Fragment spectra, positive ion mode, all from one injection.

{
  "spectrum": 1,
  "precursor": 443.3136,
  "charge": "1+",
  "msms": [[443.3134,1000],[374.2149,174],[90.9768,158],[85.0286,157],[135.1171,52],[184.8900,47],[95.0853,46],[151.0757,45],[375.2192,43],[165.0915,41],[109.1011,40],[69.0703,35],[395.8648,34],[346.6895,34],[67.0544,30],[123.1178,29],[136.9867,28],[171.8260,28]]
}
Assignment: Small ions: 135.1171 C10H15+, 95.0853 C7H11+, 85.0286 C4H5O2+. Formula: undetermined. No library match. Retention 7.7 min.

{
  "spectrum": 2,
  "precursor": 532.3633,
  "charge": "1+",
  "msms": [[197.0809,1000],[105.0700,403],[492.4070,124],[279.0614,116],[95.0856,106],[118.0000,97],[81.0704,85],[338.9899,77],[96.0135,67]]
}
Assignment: C31H50NO6+; most likely C31H46O6 as [M+NH4]+. No structure assigned. This scan alone may not settle the call. Retention 7.7 min.

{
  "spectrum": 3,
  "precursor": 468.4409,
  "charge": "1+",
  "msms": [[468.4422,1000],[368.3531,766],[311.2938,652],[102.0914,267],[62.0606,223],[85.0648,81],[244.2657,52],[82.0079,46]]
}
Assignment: Main product ions: 368.3531 C23H46NO2+, 311.2938 C20H39O2+. Likely CCCCCCCCCCCCCCCCCC(=O)OCCN1C(C)(C)CC(O)CC1(C)C or a close isomer (C29H57NO3, [M+H]+). Class: Fatty Acyls. Retention 7.7 min.
Structure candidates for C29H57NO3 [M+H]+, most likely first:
- CCCCCCCCCCCCCCCCCC(=O)OCCN1C(C)(C)CC(O)CC1(C)C (0.71)
- none of these (0.29)

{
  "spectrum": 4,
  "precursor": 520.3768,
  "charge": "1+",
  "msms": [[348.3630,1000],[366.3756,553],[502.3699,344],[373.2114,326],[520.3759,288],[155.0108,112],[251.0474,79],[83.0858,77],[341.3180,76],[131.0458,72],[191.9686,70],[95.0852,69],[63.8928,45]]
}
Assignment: Composition C27H55NO6P+; not identified further. This scan alone may not settle the call. Retention 7.8 min.

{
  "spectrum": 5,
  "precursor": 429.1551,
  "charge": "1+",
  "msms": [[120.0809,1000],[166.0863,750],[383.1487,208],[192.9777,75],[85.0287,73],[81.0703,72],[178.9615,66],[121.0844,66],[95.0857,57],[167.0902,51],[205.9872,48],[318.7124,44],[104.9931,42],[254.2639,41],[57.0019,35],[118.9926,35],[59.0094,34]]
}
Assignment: Precursor loses CH2O2 to 383.1487. Small ions: 120.0809 C8H10N+, 85.0287 C4H5O2+, 81.0703 C6H9+. Formula: undetermined. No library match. Retention 7.8 min.

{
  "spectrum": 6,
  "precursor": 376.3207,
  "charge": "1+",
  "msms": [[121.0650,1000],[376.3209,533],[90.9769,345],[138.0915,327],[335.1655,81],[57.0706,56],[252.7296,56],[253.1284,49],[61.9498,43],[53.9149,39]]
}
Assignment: Main product ions: 138.0915 C8H12NO+, 121.0650 C8H9O+, 57.0706 C4H9+. Likely N-[2-(4-hydroxyphenyl)ethyl]hexadecanamide, CCCCCCCCCCCCCCCC(=O)NCCc1ccc(O)cc1 or a close isomer (C24H41NO2, [M+H]+). Class: Phenols. Retention 7.9 min.
Structure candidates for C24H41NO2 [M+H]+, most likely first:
- N-[2-(4-hydroxyphenyl)ethyl]hexadecanamide, CCCCCCCCCCCCCCCC(=O)NCCc1ccc(O)cc1 (0.46)
- none of these (0.54)

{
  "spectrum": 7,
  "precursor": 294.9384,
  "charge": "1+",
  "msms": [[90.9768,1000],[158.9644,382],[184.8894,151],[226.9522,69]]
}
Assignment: Reads as inorganic or metal-containing ion. Retention 7.9 min.

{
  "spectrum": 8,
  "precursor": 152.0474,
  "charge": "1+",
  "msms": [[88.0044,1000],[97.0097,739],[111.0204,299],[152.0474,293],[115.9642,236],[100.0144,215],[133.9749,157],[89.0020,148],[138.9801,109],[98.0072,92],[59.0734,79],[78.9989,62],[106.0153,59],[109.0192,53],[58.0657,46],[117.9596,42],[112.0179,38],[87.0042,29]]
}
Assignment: Tentative composition C6H11KNO+. Another ion of the same compound would help confirm this. Some main peaks are unassigned, so the spectrum may be mixed. Retention 7.9 min.

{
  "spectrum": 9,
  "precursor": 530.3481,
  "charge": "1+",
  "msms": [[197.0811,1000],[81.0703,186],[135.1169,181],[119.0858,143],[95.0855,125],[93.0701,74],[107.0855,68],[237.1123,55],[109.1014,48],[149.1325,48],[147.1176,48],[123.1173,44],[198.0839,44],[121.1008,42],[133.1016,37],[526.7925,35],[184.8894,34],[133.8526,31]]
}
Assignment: Main product ions: 197.0811 C10H13O4+, 135.1169 C10H15+, 119.0858 C9H11+, 81.0703 C6H9+. Tentative composition C31H48NO6+. Retention 8.0 min.

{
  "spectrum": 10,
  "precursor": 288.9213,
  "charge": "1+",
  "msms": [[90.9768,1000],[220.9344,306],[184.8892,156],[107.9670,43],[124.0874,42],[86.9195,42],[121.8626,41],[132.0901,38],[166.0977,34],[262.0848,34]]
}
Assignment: Reads as inorganic or metal-containing ion. Retention 8.0 min.

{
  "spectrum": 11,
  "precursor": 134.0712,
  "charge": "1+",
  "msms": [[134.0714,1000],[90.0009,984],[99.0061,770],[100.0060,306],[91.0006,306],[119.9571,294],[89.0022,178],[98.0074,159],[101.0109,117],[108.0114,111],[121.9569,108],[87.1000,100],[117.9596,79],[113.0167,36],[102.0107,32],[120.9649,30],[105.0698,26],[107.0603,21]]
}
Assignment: Tentative composition C7H8N3+. This spectrum alone may not be enough to confirm it. Some main peaks are unassigned, so the spectrum may be mixed. Retention 8.0 min.

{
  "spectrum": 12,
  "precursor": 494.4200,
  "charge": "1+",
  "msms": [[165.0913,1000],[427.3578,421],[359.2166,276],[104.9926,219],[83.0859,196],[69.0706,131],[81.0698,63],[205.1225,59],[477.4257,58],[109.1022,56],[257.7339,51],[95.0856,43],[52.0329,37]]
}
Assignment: Tentative composition C30H56NO4+. This scan alone may not settle the call. Retention 8.0 min.

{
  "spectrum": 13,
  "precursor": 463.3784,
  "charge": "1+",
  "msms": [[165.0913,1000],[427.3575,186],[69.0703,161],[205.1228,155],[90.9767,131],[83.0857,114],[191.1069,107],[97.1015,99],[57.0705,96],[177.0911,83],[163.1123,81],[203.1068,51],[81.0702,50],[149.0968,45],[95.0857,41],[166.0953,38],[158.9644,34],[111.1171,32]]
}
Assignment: Precursor loses 2 H2O to 427.3575. Assigned ions: 427.3575 C29H47O2+, 205.1228 C13H17O2+, 165.0913 C10H13O2+, 69.0703 C5H9+. [M+H]+ of C29H50O4; a weak lead is Cc1c(C)c2c(c(C)c1O)CCC(C)(CCCC(C)CCCC(C)(O)CCCC(C)(C)O)O2 or something close to it. Class: Prenol lipids. Retention 8.0 min.
Structure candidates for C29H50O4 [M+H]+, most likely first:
- Cc1c(C)c2c(c(C)c1O)CCC(C)(CCCC(C)CCCC(C)(O)CCCC(C)(C)O)O2 (0.39)
- Cc1c(C)c2c(c(C)c1O)CCC(C)(CCCC(C)CC(O)CC(C)CCCC(C)(C)O)O2 (0.06)
- none of these (0.55)

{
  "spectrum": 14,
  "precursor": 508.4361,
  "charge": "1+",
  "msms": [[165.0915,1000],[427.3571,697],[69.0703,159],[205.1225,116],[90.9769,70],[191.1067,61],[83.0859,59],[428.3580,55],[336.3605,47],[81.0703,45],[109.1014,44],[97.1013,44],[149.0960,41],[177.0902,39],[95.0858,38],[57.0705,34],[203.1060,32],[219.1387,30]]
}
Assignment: Fragments: 427.3571 C29H47O2+, 205.1225 C13H17O2+, 165.0915 C10H13O2+, 69.0703 C5H9+. C31H58NO4+; most likely C31H54O4 as [M+NH4]+. No structure assigned. Retention 8.0 min.

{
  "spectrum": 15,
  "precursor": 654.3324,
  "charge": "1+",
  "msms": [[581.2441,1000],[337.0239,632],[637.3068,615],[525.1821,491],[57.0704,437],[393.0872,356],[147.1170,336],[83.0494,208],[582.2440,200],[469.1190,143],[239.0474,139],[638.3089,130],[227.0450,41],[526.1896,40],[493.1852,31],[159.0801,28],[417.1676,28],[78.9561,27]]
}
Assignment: Precursor loses NH3 to 637.3068. Fragments: 637.3068 C33H51O8P2+, 581.2441 C29H43O8P2+, 525.1821 C25H35O8P2+, 337.0239 C11H15O8P2+. [M+NH4]+ of C33H50O8P2; best candidate, uncertain: CC(C)(C)c1ccc(OP2(=O)OCC3(CO2)COP(=O)(Oc2ccc(C(C)(C)C)cc2C(C)(C)C)OC3)c(C(C)(C)C)c1. Retention 8.1 min.
Structure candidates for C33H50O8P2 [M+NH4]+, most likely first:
- CC(C)(C)c1ccc(OP2(=O)OCC3(CO2)COP(=O)(Oc2ccc(C(C)(C)C)cc2C(C)(C)C)OC3)c(C(C)(C)C)c1 (0.64)
- none of these (0.36)

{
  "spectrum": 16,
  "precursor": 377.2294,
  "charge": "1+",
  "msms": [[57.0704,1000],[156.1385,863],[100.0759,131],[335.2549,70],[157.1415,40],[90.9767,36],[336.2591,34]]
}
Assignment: Small ions: 156.1385 C9H18NO+, 100.0759 C5H10NO+, 57.0704 C4H9+. Formula: undetermined. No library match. Retention 8.1 min.

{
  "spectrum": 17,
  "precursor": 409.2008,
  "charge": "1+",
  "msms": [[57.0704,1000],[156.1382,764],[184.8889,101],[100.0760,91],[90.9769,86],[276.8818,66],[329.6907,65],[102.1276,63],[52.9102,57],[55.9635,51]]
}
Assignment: Main product ions: 156.1382 C9H18NO+, 102.1276 C6H16N+, 100.0760 C5H10NO+, 57.0704 C4H9+. [M+H]+ of C18H36N2O2S3; best candidate, uncertain: S-(dibutylcarbamoyldisulfanyl) N,N-dibutylcarbamothioate, CCCCN(CCCC)C(=O)SSSC(=O)N(CCCC)CCCC. Retention 8.1 min.
Structure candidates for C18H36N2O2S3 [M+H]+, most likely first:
- S-(dibutylcarbamoyldisulfanyl) N,N-dibutylcarbamothioate, CCCCN(CCCC)C(=O)SSSC(=O)N(CCCC)CCCC (0.64)
- none of these (0.36)

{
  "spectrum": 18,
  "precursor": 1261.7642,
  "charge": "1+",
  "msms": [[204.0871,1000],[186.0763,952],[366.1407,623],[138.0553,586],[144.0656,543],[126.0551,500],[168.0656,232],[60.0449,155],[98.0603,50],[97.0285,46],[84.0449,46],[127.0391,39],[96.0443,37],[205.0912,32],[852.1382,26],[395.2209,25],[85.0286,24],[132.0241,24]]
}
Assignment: Small ions: 144.0656 C6H10NO3+, 138.0553 C7H8NO2+, 126.0551 C6H8NO2+. Formula: undetermined. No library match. Retention 8.3 min.

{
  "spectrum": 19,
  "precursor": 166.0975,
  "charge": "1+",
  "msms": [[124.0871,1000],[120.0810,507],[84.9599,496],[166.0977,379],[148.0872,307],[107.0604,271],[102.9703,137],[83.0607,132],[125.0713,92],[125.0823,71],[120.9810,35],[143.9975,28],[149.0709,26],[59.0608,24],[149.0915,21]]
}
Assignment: Precursor loses H2O to 148.0872, C2H2O to 124.0871. Fragment formulas: 148.0872 C8H10N3+, 124.0871 C6H10N3+. C8H12N3O+; most likely C8H11N3O as [M+H]+. No structure assigned. Retention 8.5 min.

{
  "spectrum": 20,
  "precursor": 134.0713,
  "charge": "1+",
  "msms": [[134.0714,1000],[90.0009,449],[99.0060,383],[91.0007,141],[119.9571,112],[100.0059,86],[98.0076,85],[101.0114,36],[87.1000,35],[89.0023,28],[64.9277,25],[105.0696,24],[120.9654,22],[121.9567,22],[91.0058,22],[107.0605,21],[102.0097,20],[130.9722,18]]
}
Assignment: Tentative composition C7H8N3+. This spectrum alone may not be enough to confirm it. Retention 8.5 min.

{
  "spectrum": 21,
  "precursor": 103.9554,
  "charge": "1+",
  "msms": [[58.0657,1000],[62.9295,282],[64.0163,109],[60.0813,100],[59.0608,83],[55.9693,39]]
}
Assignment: Formula: undetermined. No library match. Retention 8.5 min.

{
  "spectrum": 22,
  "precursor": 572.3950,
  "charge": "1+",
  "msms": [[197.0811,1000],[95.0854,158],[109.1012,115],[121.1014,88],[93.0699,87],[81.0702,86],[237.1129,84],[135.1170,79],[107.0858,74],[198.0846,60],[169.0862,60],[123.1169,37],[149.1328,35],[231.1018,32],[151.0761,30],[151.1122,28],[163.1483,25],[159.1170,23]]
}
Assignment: Peaks explained: 197.0811 C10H13O4+, 121.1014 C9H13+, 109.1012 C8H13+, 95.0854 C7H11+. C34H54NO6+; most likely C34H50O6 as [M+NH4]+. No structure assigned. Retention 8.6 min.

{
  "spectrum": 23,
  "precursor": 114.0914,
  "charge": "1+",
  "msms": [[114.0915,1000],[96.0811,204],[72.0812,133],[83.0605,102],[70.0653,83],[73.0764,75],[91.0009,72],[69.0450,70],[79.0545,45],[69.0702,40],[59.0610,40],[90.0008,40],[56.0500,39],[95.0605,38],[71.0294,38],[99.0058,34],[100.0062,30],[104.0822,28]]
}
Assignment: Precursor loses H2O to 96.0811, H2O + NH3 to 79.0545, C2H2O to 72.0812, CH3NO to 69.0702. Fragment formulas: 96.0811 C6H10N+, 79.0545 C6H7+, 72.0812 C4H10N+, 70.0653 C4H8N+, 69.0702 C5H9+, 56.0500 C3H6N+. C6H12NO+; most likely C6H11NO as [M+H]+. No structure assigned. Retention 8.6 min.

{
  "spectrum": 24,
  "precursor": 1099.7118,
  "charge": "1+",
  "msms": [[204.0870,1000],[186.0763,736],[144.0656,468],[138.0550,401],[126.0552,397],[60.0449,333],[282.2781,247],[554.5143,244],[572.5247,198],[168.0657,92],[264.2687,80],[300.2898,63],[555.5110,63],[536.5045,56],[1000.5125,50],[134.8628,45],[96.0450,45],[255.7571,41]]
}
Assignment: Main product ions: 204.0870 C8H14NO5+, 186.0763 C8H12NO4+. C54H103N2O20+; most likely C54H102N2O20 as [M+H]+. No structure assigned. Retention 8.6 min.

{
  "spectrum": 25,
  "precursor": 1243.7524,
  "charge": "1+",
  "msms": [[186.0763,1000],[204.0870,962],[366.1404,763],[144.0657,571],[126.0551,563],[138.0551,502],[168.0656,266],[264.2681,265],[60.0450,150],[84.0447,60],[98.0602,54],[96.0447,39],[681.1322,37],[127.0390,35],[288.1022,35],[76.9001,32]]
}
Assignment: Main product ions: 366.1404 C14H24NO10+, 204.0870 C8H14NO5+, 186.0763 C8H12NO4+, 144.0657 C6H10NO3+, 138.0551 C7H8NO2+, 126.0551 C6H8NO2+. [M+H]+ of C60H110N2O24; a weak lead is iGb4Cer t18:0/16:1, CCCCCCC=CCCCCCCCC(=O)NC(COC1OC(CO)C(OC2OC(CO)C(O)C(OC3OC(CO)C(O)C(OC4OC(CO)C(O)C(O)C4NC(C)=O)C3O)C2O)C(O)C1O)C(O)C(O)CCCCCCCCCCCCCC or something close to it. Class: Sphingolipids. Retention 8.7 min.
